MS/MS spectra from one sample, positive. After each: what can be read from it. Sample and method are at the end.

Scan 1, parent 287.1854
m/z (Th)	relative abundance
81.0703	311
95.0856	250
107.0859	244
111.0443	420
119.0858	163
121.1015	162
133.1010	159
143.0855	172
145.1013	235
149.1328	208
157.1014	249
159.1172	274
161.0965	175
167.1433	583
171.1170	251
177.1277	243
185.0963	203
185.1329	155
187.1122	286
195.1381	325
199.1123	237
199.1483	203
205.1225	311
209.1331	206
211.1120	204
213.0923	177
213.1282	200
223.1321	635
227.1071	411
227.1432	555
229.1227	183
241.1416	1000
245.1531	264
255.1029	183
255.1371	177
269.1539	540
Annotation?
Ion C15H27O5+, likely [M+H]+ of C15H26O5; structure open. Retention time: 9.6 min.
Peaks:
205.1225 = C13H17O2+
199.1123 = C14H15O+
195.1381 = C12H19O2+
187.1122 = C13H15O+
185.1329 = C14H17+
185.0963 = C13H13O+
177.1277 = C12H17O+
171.1170 = C13H15+
167.1433 = C11H19O+
159.1172 = C12H15+
157.1014 = C12H13+
149.1328 = C11H17+
145.1013 = C11H13+
143.0855 = C11H11+
133.1010 = C10H13+
121.1015 = C9H13+
119.0858 = C9H11+
111.0443 = C6H7O2+
107.0859 = C8H11+
95.0856 = C7H11+
81.0703 = C6H9+

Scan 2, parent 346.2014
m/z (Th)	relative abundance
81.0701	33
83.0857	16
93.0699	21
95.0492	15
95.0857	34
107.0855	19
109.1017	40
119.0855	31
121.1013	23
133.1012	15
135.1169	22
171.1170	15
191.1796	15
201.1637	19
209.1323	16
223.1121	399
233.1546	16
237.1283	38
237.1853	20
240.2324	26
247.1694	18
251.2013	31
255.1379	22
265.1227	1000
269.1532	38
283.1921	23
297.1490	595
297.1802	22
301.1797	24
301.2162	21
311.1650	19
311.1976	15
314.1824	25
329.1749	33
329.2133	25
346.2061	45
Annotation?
Ion C20H28NO4+, likely [M+NH4]+ of C20H24O4; structure open. Retention time: 10.2 min.
Peaks:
297.1490 = C19H21O3+
265.1227 = C18H17O2+
109.1017 = C8H13+

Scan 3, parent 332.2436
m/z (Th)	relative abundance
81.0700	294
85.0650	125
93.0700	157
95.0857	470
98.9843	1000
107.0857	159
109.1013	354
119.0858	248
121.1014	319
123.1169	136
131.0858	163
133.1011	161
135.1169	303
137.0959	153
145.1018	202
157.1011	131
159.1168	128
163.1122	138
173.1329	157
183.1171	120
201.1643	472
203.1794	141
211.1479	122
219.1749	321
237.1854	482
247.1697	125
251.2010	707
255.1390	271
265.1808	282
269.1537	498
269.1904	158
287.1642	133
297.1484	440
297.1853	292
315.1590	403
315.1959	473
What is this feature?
Fragments with one fitting formula: 131.0858 C10H11+, 123.1169 C9H15+, 121.1014 C9H13+, 119.0858 C9H11+, 109.1013 C8H13+, 107.0857 C8H11+, 95.0857 C7H11+, 93.0700 C7H9+, 85.0650 C5H9O+, 81.0700 C6H9+. Formula: undetermined. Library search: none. Retention time: 9.4 min.

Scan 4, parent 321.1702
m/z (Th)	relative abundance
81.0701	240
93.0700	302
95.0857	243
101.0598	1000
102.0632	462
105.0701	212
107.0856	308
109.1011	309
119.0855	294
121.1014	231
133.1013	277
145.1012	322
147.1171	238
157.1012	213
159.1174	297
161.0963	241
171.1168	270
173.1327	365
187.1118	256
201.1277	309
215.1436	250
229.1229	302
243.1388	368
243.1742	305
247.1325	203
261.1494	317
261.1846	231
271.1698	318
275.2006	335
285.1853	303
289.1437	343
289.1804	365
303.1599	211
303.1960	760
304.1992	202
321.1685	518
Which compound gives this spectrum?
Ion formula probably C18H25O5+. Retention time: 9.6 min.
Peaks:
321.1685 = C18H25O5+ (precursor)
303.1599 = C18H23O4+
289.1437 = C17H21O4+
261.1494 = C16H21O3+
247.1325 = C15H19O3+
243.1742 = C17H23O+
243.1388 = C16H19O2+
229.1229 = C15H17O2+
215.1436 = C15H19O+
201.1277 = C14H17O+
187.1118 = C13H15O+
173.1327 = C13H17+
171.1168 = C13H15+
161.0963 = C11H13O+
159.1174 = C12H15+
157.1012 = C12H13+
147.1171 = C11H15+
145.1012 = C11H13+
133.1013 = C10H13+
121.1014 = C9H13+
119.0855 = C9H11+
109.1011 = C8H13+
107.0856 = C8H11+
105.0701 = C8H9+
101.0598 = C5H9O2+
95.0857 = C7H11+
93.0700 = C7H9+
81.0701 = C6H9+

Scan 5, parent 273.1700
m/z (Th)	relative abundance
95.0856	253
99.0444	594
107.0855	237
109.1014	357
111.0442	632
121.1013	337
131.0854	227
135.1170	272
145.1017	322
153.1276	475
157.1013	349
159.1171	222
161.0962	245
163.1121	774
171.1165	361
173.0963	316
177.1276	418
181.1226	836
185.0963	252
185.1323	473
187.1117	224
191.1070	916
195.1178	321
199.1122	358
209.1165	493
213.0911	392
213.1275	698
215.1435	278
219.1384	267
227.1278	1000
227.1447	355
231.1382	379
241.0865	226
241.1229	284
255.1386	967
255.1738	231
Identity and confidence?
Ion formula probably C14H25O5+. Another ion of the same compound would help confirm this. Retention time: 9.1 min.
Peaks:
227.1278 = C12H19O4+
219.1384 = C14H19O2+
191.1070 = C12H15O2+
187.1117 = C13H15O+
185.0963 = C13H13O+
181.1226 = C11H17O2+
177.1276 = C12H17O+
173.0963 = C12H13O+
171.1165 = C13H15+
163.1121 = C11H15O+
161.0962 = C11H13O+
159.1171 = C12H15+
157.1013 = C12H13+
153.1276 = C10H17O+
145.1017 = C11H13+
135.1170 = C10H15+
131.0854 = C10H11+
121.1013 = C9H13+
111.0442 = C6H7O2+
109.1014 = C8H13+
107.0855 = C8H11+
99.0444 = C5H7O2+
95.0856 = C7H11+

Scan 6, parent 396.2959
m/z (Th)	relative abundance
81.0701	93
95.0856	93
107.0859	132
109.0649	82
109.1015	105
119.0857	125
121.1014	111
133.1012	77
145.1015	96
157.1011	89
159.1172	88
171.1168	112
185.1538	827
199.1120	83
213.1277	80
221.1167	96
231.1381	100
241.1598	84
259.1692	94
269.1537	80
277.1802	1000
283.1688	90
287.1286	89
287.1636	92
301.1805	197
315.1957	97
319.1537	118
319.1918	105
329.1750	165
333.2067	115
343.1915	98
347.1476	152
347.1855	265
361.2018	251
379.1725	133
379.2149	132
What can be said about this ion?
Fragments with one fitting formula: 171.1168 C13H15+, 159.1172 C12H15+, 157.1011 C12H13+, 145.1015 C11H13+, 133.1012 C10H13+, 121.1014 C9H13+, 119.0857 C9H11+, 109.1015 C8H13+, 109.0649 C7H9O+, 107.0859 C8H11+, 95.0856 C7H11+, 81.0701 C6H9+. Formula: undetermined. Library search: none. Retention time: 9.6 min.

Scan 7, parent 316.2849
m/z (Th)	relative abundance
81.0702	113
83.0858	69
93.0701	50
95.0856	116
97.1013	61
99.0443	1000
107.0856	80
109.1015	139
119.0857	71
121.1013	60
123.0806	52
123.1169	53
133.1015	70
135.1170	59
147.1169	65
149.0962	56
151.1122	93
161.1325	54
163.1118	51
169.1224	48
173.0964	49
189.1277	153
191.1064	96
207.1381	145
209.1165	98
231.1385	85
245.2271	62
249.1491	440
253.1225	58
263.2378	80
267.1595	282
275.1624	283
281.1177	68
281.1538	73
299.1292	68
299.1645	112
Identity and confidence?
Ion formula probably C18H38NO3+. Retention time: 9.2 min.

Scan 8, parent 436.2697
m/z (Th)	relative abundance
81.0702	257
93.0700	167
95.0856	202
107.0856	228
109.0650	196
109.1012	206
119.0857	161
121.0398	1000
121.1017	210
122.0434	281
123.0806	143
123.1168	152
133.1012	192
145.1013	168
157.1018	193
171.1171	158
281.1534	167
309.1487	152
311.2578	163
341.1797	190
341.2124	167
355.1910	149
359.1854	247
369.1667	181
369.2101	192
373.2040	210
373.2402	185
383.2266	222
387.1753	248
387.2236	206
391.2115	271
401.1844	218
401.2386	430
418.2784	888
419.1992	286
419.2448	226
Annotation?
Ion formula probably C24H38NO6+. Retention time: 9.5 min.

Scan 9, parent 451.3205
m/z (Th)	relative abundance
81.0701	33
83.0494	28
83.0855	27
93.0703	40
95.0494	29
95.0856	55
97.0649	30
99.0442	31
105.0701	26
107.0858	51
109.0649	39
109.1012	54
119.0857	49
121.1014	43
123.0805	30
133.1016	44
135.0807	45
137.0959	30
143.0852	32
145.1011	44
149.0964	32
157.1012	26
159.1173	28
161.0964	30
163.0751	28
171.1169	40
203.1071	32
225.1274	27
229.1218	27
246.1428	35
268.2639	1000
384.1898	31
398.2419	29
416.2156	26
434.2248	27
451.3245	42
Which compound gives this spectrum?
Fragments with one fitting formula: 109.1012 C8H13+, 107.0858 C8H11+, 95.0856 C7H11+. Formula: undetermined. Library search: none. Retention time: 9.4 min.

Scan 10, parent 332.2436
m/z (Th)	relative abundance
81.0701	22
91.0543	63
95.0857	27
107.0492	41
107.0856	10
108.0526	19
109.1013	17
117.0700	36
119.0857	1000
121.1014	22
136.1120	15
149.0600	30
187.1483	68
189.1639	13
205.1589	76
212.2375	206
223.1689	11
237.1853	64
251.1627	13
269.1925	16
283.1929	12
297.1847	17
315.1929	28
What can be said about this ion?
Ion formula C17H34NO5+; adduct and structure open. This scan alone may not settle the call. Retention time: 9.9 min.
Peaks:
237.1853 = C15H25O2+
212.2375 = C14H30N+
205.1589 = C14H21O+
187.1483 = C14H19+
119.0857 = C9H11+
107.0492 = C7H7O+
91.0543 = C7H7+

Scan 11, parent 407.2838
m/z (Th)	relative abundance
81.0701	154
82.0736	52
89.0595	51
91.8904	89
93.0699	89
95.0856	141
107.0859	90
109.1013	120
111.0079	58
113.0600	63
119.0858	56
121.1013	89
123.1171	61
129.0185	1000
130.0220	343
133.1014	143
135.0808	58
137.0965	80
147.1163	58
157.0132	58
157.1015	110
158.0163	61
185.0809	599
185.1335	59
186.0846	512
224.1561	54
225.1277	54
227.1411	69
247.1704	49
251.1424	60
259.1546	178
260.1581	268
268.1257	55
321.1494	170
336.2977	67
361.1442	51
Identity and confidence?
Fragments with one fitting formula: 157.1015 C12H13+, 157.0132 C6H5O5+, 137.0965 C9H13O+, 135.0808 C9H11O+, 133.1014 C10H13+, 129.0185 C5H5O4+, 123.1171 C9H15+, 121.1013 C9H13+, 119.0858 C9H11+, 113.0600 C6H9O2+, 111.0079 C5H3O3+, 109.1013 C8H13+, 107.0859 C8H11+, 95.0856 C7H11+, 93.0699 C7H9+, 89.0595 C4H9O2+, 81.0701 C6H9+. Formula: undetermined. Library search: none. Retention time: 10.4 min.

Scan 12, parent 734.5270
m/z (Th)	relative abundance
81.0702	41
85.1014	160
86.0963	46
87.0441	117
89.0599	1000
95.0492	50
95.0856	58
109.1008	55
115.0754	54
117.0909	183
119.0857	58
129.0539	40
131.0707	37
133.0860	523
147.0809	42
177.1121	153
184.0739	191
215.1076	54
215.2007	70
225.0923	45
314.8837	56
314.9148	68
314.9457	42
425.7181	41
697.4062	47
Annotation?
Ion C35H76NO14+, likely [M+NH4]+ of C35H72O14; structure open. Retention time: 9.8 min.
Candidates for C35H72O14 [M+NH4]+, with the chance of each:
CCCCCCCCCOCCOCCOCCOCCOCCOCCOCCOCCOCCOCCOCCOCCOCCO 0.48
not listed 0.52
Peaks:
225.0923 = C15H13O2+
215.2007 = C13H27O2+
215.1076 = C14H15O2+
184.0739 = C9H12O4+•
177.1121 = C8H17O4+
147.0809 = C10H11O+
133.0860 = C6H13O3+
129.0539 = C6H9O3+
119.0857 = C9H11+
117.0909 = C6H13O2+
115.0754 = C6H11O2+
109.1008 = C8H13+
95.0856 = C7H11+
95.0492 = C6H7O+
89.0599 = C4H9O2+
87.0441 = C4H7O2+
85.1014 = C6H13+
81.0702 = C6H9+

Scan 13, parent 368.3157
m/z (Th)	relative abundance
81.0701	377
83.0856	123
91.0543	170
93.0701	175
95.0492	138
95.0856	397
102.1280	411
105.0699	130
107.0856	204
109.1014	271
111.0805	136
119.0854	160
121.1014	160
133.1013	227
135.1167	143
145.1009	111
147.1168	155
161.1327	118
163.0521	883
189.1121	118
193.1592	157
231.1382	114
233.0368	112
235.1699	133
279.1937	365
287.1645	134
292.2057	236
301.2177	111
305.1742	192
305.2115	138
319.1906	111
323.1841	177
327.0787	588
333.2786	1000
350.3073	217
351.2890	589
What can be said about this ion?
Ion formula probably C22H42NO3+. Retention time: 10.1 min.
Peaks:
351.2890 = C22H39O3+
333.2786 = C22H37O2+
193.1592 = C13H21O+
161.1327 = C12H17+
147.1168 = C11H15+
145.1009 = C11H13+
135.1167 = C10H15+
133.1013 = C10H13+
121.1014 = C9H13+
119.0854 = C9H11+
111.0805 = C7H11O+
109.1014 = C8H13+
107.0856 = C8H11+
105.0699 = C8H9+
102.1280 = C6H16N+
95.0856 = C7H11+
95.0492 = C6H7O+
93.0701 = C7H9+
91.0543 = C7H7+
83.0856 = C6H11+
81.0701 = C6H9+

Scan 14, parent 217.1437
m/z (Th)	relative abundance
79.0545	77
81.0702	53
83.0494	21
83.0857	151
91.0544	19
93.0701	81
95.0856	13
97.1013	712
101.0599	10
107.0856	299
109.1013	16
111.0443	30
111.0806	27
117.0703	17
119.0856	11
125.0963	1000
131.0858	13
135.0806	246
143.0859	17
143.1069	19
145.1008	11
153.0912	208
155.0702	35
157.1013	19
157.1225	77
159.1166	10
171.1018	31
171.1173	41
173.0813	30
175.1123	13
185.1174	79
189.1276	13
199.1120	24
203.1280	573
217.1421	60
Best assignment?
[M+H]+ of C11H20O4, probably Dimethyl azelate, COC(=O)CCCCCCCC(=O)OC. Retention time: 9.2 min.
Candidates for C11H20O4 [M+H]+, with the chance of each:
Dimethyl azelate, COC(=O)CCCCCCCC(=O)OC 0.71
10-Methoxy-10-oxodecanoic acid, COC(=O)CCCCCCCCC(=O)O 0.04
not listed 0.25
Peaks:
217.1421 = C11H21O4+ (precursor)
203.1280 = C10H19O4+
185.1174 = C10H17O3+
157.1225 = C9H17O2+
153.0912 = C9H13O2+
135.0806 = C9H11O+
125.0963 = C8H13O+
107.0856 = C8H11+
97.1013 = C7H13+
93.0701 = C7H9+
83.0857 = C6H11+
81.0702 = C6H9+
79.0545 = C6H7+

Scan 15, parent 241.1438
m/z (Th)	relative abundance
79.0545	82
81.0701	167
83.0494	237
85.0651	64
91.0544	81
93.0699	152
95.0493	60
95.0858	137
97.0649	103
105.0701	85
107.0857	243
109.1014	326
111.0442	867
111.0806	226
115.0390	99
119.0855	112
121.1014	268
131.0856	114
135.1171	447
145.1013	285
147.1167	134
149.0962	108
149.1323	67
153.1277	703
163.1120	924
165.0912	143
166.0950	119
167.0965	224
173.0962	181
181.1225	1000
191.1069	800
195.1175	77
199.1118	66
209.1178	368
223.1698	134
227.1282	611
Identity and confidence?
Ion C13H21O4+, likely [M+H]+ of C13H20O4; structure open. Retention time: 9.1 min.
Candidates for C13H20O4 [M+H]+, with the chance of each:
methyl 7-(3-hydroxy-5-oxocyclopenten-1-yl)heptanoate, COC(=O)CCCCCCC1=CC(O)CC1=O 0.09
methyl 7-(2,5-dioxocyclopentyl)heptanoate, COC(=O)CCCCCCC1C(=O)CCC1=O 0.09
methyl 7-(2-methyl-5-oxo-2H-furan-4-yl)heptanoate, COC(=O)CCCCCCC1=CC(C)OC1=O 0.04
methyl 7-(4-hydroxy-5-oxocyclopenten-1-yl)heptanoate, COC(=O)CCCCCCC1=CCC(O)C1=O 0.04
not listed 0.74
Peaks:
227.1282 = C12H19O4+
209.1178 = C12H17O3+
191.1069 = C12H15O2+
181.1225 = C11H17O2+
173.0962 = C12H13O+
165.0912 = C10H13O2+
163.1120 = C11H15O+
153.1277 = C10H17O+
149.1323 = C11H17+
149.0962 = C10H13O+
147.1167 = C11H15+
145.1013 = C11H13+
135.1171 = C10H15+
131.0856 = C10H11+
121.1014 = C9H13+
119.0855 = C9H11+
115.0390 = C5H7O3+
111.0806 = C7H11O+
111.0442 = C6H7O2+
109.1014 = C8H13+
107.0857 = C8H11+
105.0701 = C8H9+
97.0649 = C6H9O+
95.0858 = C7H11+
95.0493 = C6H7O+
93.0699 = C7H9+
91.0544 = C7H7+
85.0651 = C5H9O+
83.0494 = C5H7O+
81.0701 = C6H9+
79.0545 = C6H7+

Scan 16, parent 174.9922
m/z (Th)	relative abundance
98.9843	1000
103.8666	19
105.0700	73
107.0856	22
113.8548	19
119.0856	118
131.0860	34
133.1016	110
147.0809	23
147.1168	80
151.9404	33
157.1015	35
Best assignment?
Formula: undetermined. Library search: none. Retention time: 9.3 min.

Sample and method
Source given for the study: Ocean Environmental Samples
MS platform: Q Exactive
Method: Q Exactive
Title: 220420 EcoHABMBARI0421 EnvMetabOrbi
